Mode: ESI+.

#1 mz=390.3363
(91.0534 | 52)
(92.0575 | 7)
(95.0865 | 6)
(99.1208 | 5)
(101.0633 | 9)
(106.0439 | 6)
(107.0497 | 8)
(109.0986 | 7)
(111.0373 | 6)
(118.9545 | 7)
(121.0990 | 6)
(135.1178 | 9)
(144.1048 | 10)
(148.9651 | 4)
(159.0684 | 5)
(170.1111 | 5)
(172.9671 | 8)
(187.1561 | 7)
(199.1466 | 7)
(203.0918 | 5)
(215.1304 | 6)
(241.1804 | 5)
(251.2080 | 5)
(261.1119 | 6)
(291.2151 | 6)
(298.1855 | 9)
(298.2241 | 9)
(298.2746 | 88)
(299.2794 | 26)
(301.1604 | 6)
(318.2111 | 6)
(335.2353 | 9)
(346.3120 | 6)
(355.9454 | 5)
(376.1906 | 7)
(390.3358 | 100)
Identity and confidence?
Ion formula probably C25H44NO2+. Eluted at 190 s.
Chance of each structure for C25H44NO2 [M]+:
- benzyl-dimethyl-(2-oxo-2-tetradecoxyethyl)azanium, CCCCCCCCCCCCCCOC(=O)C[N+](C)(C)Cc1ccccc1: 14%
- benzyl-bis(2-hydroxyethyl)-tetradec-13-enylazanium, C=CCCCCCCCCCCCC[N+](CCO)(CCO)Cc1ccccc1: 13%
- none of these: 73%
Assigned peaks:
- 390.3358: precursor
- 298.2746: C18H36NO2+
- 199.1466: C15H19+
- 107.0497: C7H7O+
- 91.0534: C7H7+

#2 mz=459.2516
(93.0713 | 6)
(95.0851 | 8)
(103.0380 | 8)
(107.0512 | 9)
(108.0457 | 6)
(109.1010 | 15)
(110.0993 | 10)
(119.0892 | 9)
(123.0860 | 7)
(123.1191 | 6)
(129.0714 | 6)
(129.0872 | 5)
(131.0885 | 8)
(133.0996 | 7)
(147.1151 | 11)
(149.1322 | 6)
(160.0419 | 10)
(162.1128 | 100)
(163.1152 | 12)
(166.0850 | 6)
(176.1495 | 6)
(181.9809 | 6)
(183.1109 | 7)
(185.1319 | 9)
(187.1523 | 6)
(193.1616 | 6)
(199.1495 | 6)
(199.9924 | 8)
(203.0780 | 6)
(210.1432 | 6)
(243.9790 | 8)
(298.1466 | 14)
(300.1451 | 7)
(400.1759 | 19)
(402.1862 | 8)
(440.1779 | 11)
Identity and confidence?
Mass differences fit C3H9N to 400.1759. Small ions: 162.1128 C7H16NO3+, 149.1322 C11H17+, 109.1010 C8H13+, 103.0380 C4H7O3+, 95.0851 C7H11+. Tentative formulas, best first: C22H39N2O6S+ 0.12. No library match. Eluted at 163 s.

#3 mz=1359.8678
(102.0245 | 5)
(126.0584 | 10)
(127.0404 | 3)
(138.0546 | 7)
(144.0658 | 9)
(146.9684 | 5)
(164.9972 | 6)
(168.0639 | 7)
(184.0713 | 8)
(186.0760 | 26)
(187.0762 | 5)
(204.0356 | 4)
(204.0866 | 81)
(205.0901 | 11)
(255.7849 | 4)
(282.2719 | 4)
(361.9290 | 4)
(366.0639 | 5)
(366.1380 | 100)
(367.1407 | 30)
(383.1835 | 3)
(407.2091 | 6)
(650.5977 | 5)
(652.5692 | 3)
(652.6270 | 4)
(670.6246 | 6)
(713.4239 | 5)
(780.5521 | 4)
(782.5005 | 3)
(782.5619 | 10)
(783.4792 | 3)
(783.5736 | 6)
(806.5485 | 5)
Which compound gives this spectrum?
Small ions: 144.0658 C6H10NO3+, 138.0546 C7H8NO2+. Formula: undetermined. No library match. Eluted at 353 s.

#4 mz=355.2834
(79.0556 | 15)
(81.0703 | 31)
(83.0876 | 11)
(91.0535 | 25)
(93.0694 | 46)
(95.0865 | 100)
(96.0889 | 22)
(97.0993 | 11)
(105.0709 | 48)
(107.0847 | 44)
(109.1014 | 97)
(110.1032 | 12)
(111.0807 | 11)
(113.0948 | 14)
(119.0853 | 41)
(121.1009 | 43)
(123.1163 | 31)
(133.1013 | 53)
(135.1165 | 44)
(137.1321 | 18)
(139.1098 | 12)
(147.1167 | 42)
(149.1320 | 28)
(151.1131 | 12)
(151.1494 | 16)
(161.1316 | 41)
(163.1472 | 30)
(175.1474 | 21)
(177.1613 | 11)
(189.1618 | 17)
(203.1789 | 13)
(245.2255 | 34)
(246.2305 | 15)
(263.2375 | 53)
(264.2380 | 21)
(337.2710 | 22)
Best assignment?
Composition C21H39O4+; not identified further. Eluted at 297 s.
Assigned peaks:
- 337.2710: C21H37O3+
- 263.2375: C18H31O+
- 245.2255: C18H29+
- 175.1474: C13H19+
- 163.1472: C12H19+
- 161.1316: C12H17+
- 149.1320: C11H17+
- 147.1167: C11H15+
- 137.1321: C10H17+
- 135.1165: C10H15+
- 133.1013: C10H13+
- 123.1163: C9H15+
- 121.1009: C9H13+
- 119.0853: C9H11+
- 113.0948: C7H13O+
- 111.0807: C7H11O+
- 109.1014: C8H13+
- 107.0847: C8H11+
- 93.0694: C7H9+
- 91.0535: C7H7+
- 81.0703: C6H9+

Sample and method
Sample origin: Mus musculus
Acquired on: impact
Genotype: ApoE knockout
Material: feces
Project: ApoE-Knockout Mice Hypoxia Antibiotics
